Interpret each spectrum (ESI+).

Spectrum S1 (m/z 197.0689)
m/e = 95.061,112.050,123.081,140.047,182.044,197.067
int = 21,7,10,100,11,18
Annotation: [M+H]+ of C7H8N4O3; best candidate, uncertain: 1,7-dimethyluric acid, Cn1c(=O)[nH]c2[nH]c(=O)n(C)c2c1=O. Likely class: Imidazopyrimidines. Confidence 0.56. Observed at 53 s.
Peaks:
- 95.061 C5H7N2+
- 112.050 C4H6N3O+
- 140.047 C5H6N3O2+
- 197.067 C7H9N4O3+ precursor
Ranked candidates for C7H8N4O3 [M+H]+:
- 1,7-dimethyluric acid, Cn1c(=O)[nH]c2[nH]c(=O)n(C)c2c1=O 56%
- 6,8-dihydroxy-3,7-dimethylpurin-2-one, Cn1c(=O)[nH]c(=O)c2c1[nH]c(=O)n2C 3%
- something else 41%

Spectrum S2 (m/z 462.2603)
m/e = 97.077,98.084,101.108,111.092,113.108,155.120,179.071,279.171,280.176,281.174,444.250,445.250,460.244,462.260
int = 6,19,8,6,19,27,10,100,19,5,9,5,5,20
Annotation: Small ions: 113.108 C6H13N2+, 111.092 C6H11N2+, 101.108 C5H13N2+, 97.077 C5H9N2+. Ranked ion formulas (unconfirmed): C24H36N3O6+ (88% of fragment height). Observed at 201 s.

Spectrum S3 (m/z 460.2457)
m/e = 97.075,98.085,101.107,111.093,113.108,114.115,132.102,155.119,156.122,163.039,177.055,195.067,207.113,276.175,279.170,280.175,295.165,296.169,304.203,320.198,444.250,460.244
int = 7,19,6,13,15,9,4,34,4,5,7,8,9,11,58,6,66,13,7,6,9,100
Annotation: Ion C24H34N3O6+, likely [M+H]+ of C24H33N3O6; structure open. Confidence 0.76. Observed at 203 s.
Peaks:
- 97.075 C5H9N2+
- 101.107 C5H13N2+
- 111.093 C6H11N2+
- 113.108 C6H13N2+
- 132.102 C6H14NO2+
- 155.119 C8H15N2O+
- 163.039 C9H7O3+
- 177.055 C10H9O3+
- 195.067 C10H11O4+
- 207.113 C11H15N2O2+
- 276.175 C20H22N+
- 279.170 C15H23N2O3+
- 295.165 C15H23N2O4+
- 304.203 C17H26N3O2+
- 320.198 C17H26N3O3+
- 460.244 C24H34N3O6+ precursor
Ranked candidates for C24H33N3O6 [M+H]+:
- COc1ccccc1OCC(O)CN1CCN(CC(=O)Nc2c(CO)cccc2CO)CC1 (in silico) 6%
- COc1ccccc1OCC(O)CN1CCN(CC(=O)Nc2c(OC)cccc2OC)CC1 6%
- COc1ccc(O)cc1OCC(O)CN1CCN(CC(=O)Nc2c(C)cccc2CO)CC1 (in silico) 6%
- COc1cccc(O)c1OCC(O)CN1CCN(CC(=O)Nc2c(C)cccc2CO)CC1 (in silico) 3%
- something else 79%

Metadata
Organism listed for the study: Homo sapiens
Acquired on: maXis
Sample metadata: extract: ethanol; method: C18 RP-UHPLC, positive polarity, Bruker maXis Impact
Study: CIAO C18-LC-MS/MS Positive Polarity
